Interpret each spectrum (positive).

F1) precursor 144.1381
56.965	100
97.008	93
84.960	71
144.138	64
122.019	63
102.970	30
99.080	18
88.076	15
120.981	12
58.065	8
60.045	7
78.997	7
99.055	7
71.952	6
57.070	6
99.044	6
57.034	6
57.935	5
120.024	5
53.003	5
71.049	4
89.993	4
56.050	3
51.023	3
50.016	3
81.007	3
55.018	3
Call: Best ion formula, uncertain: C8H18NO+. This spectrum alone may not be enough to confirm it. Much of the strong signal is not assigned to this ion. tR 1.8 min.

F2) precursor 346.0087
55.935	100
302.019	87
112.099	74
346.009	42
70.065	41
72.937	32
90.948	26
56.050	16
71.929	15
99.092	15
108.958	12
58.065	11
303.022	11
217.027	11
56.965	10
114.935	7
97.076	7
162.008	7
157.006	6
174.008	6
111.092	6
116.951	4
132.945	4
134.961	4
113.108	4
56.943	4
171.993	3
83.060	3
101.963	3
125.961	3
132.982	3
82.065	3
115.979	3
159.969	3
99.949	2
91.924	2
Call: Probably not a sample metabolite as such: iron adduct ion, FeC10H14N2O8+. (p = 0.67). tR 1.8 min.

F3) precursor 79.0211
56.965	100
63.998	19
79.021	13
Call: Composition C2H7OS+; not identified further. Much of the strong signal is not assigned to this ion. tR 1.9 min.

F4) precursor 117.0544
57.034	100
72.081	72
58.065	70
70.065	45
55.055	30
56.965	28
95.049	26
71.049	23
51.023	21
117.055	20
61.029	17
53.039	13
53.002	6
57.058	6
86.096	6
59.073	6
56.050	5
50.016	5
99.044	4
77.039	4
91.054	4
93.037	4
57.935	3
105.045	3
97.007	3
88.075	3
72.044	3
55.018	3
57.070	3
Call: Losses from the precursor: CH2O2 to 71.049, C2H4O2 to 57.034, CH2O2 + H2O to 53.039. Low-mass fragments fit 71.049 C4H7O+, 61.029 C2H5O2+, 57.034 C3H5O+, 56.050 C3H6N+, 55.055 C4H7+, 53.039 C4H5+, 51.023 C4H3+. No formula scored well. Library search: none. tR 1.9 min.

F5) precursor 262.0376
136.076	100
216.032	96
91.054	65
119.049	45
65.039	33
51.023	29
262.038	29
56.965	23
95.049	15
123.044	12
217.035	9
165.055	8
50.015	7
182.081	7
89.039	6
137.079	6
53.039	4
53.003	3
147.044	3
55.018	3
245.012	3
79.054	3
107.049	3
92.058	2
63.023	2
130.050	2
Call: [M+H]+ of C9H11NO6S; best candidate, uncertain: tyrosine O-sulfate, NC(Cc1ccc(OS(=O)(=O)O)cc1)C(=O)O. (p = 0.68). tR 1.9 min.
Candidates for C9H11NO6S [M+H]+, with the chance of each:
  tyrosine O-sulfate, NC(Cc1ccc(OS(=O)(=O)O)cc1)C(=O)O: 68%
  other: 32%
Peak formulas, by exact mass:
  51.023 = C4H3+
  65.039 = C5H5+
  89.039 = C7H5+
  91.054 = C7H7+
  95.049 = C6H7O+
  119.049 = C8H7O+
  123.044 = C7H7O2+
  136.076 = C8H10NO+
  165.055 = C9H9O3+ (loss of H3NO3S)
  182.081 = C9H12NO3+ (loss of SO3)
  216.032 = C8H10NO4S+ (loss of CH2O2)
  262.038 = C9H12NO6S+ (precursor)

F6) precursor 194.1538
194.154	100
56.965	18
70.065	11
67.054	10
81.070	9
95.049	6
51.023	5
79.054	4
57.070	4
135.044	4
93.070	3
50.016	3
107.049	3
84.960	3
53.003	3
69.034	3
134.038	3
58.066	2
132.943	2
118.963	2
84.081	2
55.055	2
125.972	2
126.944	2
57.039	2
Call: Best ion formula, uncertain: C12H20NO+. (p = 0.75). tR 1.9 min.
Peak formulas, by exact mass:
  50.016 = C4H2+•
  51.023 = C4H3+
  53.003 = C3HO+
  55.055 = C4H7+
  57.070 = C4H9+
  58.066 = C3H8N+
  67.054 = C5H7+
  69.034 = C4H5O+
  70.065 = C4H8N+
  79.054 = C6H7+
  81.070 = C6H9+
  84.081 = C5H10N+
  93.070 = C7H9+
  95.049 = C6H7O+ (loss of C6H13N)
  107.049 = C7H7O+ (loss of C5H13N)
  194.154 = C12H20NO+ (precursor)

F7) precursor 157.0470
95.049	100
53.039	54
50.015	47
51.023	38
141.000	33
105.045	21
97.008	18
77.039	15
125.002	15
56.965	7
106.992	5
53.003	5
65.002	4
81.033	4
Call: Low-mass fragments fit 105.045 C6H5N2+. No formula scored well. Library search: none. tR 1.9 min.

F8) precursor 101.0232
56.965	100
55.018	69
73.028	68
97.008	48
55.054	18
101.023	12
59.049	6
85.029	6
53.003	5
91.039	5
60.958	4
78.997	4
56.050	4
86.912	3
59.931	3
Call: Composition C4H5O3+; not identified further. Much of the strong signal is not assigned to this ion. tR 1.9 min.

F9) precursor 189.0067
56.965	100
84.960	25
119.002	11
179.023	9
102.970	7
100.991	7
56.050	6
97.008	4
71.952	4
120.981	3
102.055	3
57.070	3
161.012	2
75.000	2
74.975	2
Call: Probably not a sample metabolite as such: calcium adduct ion, CaC5H9O5+. (p = 0.65). tR 1.9 min.

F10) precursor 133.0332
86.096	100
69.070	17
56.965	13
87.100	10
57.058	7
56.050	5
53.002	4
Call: Low-mass fragments fit 69.070 C5H9+. No formula scored well. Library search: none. tR 1.9 min.

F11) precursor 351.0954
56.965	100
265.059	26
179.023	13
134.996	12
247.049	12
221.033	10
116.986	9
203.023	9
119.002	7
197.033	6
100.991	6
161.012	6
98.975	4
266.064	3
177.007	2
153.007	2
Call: Probably not a sample metabolite as such: calcium adduct ion, CaC12H23O9+. (p = 0.61). tR 1.9 min.

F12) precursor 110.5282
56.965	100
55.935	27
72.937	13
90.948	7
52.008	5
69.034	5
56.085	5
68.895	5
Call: Likely inorganic or metal-containing ion. (p = 0.80). tR 1.9 min.

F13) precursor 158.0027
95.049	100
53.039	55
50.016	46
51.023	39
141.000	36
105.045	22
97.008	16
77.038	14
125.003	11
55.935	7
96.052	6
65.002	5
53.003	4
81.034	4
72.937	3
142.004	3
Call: Low-mass fragments fit 51.023 C4H3+. No formula scored well. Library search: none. tR 1.9 min.

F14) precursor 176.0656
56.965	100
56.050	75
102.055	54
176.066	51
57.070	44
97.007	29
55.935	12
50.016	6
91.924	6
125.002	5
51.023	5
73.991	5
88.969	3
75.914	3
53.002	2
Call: Low-mass fragments fit 102.055 C4H8NO2+. No formula scored well. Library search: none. tR 1.9 min.

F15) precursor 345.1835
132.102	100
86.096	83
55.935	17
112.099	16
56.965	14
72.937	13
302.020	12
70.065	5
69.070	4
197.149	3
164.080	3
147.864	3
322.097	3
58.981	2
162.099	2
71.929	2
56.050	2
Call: Low-mass fragments fit 132.102 C6H14NO2+, 86.096 C5H12N+. Candidate ion formulas, none certain: C16H29N2O4S+ 0.40. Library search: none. tR 2.0 min.

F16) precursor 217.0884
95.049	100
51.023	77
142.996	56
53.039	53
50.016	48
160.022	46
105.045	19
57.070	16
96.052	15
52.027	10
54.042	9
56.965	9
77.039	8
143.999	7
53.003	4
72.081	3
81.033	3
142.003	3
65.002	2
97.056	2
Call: Low-mass fragments fit 95.049 C6H7O+, 57.070 C4H9+, 53.039 C4H5+, 51.023 C4H3+. No formula scored well. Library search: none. tR 2.0 min.

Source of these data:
Organism: Homo sapiens
Mass spectrometer: Q Exactive
Sample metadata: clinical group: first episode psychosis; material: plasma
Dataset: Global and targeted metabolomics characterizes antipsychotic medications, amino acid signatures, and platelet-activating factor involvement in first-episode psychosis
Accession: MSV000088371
